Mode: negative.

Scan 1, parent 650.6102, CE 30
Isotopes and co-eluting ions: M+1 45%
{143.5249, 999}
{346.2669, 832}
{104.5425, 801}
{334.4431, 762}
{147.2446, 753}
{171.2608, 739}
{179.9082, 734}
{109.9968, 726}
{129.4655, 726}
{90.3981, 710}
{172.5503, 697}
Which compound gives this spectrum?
Ion formula probably C41H80NO4-. Some main peaks are unassigned, so the spectrum may be mixed. It comes off at 452 s.

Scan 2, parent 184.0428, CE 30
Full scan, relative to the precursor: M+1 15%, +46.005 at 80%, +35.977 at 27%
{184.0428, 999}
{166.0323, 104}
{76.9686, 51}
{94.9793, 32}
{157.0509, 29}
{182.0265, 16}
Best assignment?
Mass differences fit H2O to 166.0323. No formula scored well. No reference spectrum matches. It comes off at 433 s.

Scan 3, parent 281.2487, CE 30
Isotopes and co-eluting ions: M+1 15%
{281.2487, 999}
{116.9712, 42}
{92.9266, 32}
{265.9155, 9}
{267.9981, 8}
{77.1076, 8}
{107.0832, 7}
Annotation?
Reads as inorganic or metal-containing ion. This scan alone may not settle the call. Confidence 0.78. It comes off at 439 s.

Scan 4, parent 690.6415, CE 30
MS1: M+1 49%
{630.6209, 999} C42H80NO2- loss of C2H4O2
{364.3583, 191} C24H46NO-
{628.6065, 150}
{266.0341, 111}
{193.0783, 101}
{342.1269, 96}
Which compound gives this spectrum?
Ion formula probably C44H84NO4-. Confidence 0.73. It comes off at 450 s.

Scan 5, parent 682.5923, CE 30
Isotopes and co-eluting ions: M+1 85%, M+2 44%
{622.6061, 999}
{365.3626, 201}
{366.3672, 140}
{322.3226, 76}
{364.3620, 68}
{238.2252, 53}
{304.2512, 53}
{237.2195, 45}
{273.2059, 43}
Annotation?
Tentatively the lipid Cer 42:2;O2 (C42H81NO3, [M+Cl]-). Another ion of the same compound would help confirm this. Confidence 0.62. It comes off at 450 s.

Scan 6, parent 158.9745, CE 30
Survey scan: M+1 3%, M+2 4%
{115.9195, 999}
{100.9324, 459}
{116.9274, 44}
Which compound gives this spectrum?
Reads as inorganic or metal-containing ion. Confidence 0.80. It comes off at 443 s.

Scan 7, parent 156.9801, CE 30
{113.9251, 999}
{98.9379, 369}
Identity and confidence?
Reads as inorganic or metal-containing ion. Confidence 0.80. The spectrum may be mixed. It comes off at 464 s.

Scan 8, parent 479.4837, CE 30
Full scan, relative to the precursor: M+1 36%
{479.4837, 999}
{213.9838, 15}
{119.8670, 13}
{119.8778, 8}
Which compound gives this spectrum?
Ion formula probably C32H63O2-. It comes off at 478 s.

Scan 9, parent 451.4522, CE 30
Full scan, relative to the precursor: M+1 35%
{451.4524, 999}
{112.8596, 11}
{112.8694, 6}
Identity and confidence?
Ion formula probably C30H59O2-. It comes off at 434 s.

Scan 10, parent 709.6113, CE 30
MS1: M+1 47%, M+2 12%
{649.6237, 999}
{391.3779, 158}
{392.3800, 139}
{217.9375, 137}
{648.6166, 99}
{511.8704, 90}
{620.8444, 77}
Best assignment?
Tentative formulas, best first: C42H81N2O6-, score 0.24. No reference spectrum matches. It comes off at 448 s.

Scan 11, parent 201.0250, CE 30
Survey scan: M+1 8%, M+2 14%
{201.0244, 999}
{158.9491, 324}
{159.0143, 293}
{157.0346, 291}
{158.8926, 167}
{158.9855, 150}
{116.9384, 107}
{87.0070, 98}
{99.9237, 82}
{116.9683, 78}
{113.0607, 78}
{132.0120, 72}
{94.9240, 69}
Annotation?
Reads as inorganic or metal-containing ion. Confidence 0.80. It comes off at 466 s.

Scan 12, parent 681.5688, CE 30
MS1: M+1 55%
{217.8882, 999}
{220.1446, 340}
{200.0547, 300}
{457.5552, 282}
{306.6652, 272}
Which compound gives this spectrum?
Ion formula probably C41H77O7-. This scan alone may not settle the call. Some main peaks are unassigned, so the spectrum may be mixed. It comes off at 443 s.

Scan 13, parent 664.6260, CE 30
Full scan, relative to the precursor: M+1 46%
{604.6020, 999} C40H78NO2- loss of C2H4O2
{178.7954, 95}
{602.5889, 92} C40H76NO2- loss of C2H6O2
{166.1057, 83}
Annotation?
Ion formula probably C42H82NO4-. Confidence 0.86. It comes off at 451 s.

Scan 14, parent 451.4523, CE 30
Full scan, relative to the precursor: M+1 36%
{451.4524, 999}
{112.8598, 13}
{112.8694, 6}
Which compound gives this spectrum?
Ion formula probably C30H59O2-. It comes off at 436 s.

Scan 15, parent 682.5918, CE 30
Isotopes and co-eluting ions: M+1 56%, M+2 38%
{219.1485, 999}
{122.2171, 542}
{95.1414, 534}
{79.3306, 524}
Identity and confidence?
Ion formula probably C42H81ClNO3-. Another ion of the same compound would help confirm this. Some main peaks are unassigned, so the spectrum may be mixed. It comes off at 458 s.

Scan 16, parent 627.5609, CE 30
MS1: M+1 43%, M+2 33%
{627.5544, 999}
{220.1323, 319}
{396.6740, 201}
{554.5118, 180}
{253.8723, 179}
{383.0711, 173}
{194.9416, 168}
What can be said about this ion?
Reads as inorganic or metal-containing ion. Confidence 0.65. It comes off at 426 s.

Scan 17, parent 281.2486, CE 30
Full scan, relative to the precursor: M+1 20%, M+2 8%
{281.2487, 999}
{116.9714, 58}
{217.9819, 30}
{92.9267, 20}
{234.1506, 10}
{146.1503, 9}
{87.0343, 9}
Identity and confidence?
Reads as inorganic or metal-containing ion. This scan alone may not settle the call. Confidence 0.78. It comes off at 461 s.

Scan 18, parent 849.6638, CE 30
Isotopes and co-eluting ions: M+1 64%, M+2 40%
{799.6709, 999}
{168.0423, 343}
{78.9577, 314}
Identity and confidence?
Ion formula probably C47H95ClN2O6P-. It comes off at 434 s.

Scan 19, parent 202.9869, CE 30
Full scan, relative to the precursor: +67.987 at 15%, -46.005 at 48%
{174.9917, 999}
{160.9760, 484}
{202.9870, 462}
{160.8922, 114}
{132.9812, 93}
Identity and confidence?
Mass differences fit CO to 174.9917, C2H2O to 160.9760. Tentative formulas, best first: C6H4ClN2O4-, score 0.17. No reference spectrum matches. It comes off at 477 s.

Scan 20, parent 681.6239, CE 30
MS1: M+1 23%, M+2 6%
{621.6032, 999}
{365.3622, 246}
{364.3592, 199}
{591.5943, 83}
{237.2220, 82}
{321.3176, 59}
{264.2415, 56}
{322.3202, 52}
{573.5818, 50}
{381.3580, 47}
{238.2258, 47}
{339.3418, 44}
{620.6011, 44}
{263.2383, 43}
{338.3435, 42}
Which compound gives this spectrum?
The ion is C42H82NO5-. The selected precursor is its M+1 isotope peak. It comes off at 448 s.

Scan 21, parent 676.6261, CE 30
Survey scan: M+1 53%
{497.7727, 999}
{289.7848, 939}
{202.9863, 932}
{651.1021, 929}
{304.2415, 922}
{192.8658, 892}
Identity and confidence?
Reads as inorganic or metal-containing ion. Confidence 0.65. It comes off at 451 s.

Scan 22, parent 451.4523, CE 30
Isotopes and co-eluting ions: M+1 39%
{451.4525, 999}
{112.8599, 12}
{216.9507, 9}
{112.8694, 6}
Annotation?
Ion formula probably C30H59O2-. This scan alone may not settle the call. It comes off at 432 s.

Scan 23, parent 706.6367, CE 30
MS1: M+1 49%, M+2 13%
{646.6155, 999} C42H80NO3- loss of C2H4O2
{390.3745, 461} C26H48NO-
{237.2223, 128} C16H29O-
{263.2384, 95} C18H31O-
{347.3320, 91} C24H43O-
{364.3587, 89} C24H46NO-
{616.6045, 89} C41H78NO2- loss of C3H6O3
{406.3698, 71} C26H48NO2-
{365.3426, 69} C24H45O2-
{614.5873, 56} C41H76NO2- loss of C3H8O3
{598.5941, 53} C41H76NO-
Annotation?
Tentatively the lipid Cer 42:2;O2 (C42H81NO3, [M+CH3COO]-). Confidence 0.59. It comes off at 448 s.

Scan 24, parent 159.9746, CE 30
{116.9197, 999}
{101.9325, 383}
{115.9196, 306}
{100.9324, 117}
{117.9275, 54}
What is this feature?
Reads as inorganic or metal-containing ion. Confidence 0.80. It comes off at 424 s.

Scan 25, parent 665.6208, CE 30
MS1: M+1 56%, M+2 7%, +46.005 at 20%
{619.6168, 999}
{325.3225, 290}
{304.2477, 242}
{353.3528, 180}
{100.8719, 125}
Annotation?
Ion formula probably C41H81N2O4-. It comes off at 463 s.

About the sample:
Organism: Homo sapiens
Instrument: Thermo Q Exactive HF hybrid Orbitrap
Time: 12 days
Genotype: wild type
Treatment: fatty acid supplementation
Mass range: lowmz
Method: reversed phase C18, negative mode
Material: iPSC-derived cardiomyocytes
Study: TFPa/HADHA is required for fatty acid beta-oxidation and cardiolipin re-modeling in human cardiomyocytes (part-I)
Accession: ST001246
